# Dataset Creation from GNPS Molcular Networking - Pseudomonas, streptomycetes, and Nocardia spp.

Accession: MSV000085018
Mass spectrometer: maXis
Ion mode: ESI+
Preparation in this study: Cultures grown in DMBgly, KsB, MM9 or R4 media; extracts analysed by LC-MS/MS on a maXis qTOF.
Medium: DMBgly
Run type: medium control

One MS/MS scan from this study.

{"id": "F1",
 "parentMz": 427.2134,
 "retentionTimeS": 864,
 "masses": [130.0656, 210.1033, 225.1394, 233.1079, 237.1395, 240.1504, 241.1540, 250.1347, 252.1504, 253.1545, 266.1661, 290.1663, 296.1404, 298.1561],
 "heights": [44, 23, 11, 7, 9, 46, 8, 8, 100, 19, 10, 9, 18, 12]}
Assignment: Fragments with one fitting formula: 130.0656 C9H8N+. Ranked ion formulas (unconfirmed): C26H27N4O2+ (score 0.31, explains 91%). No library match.
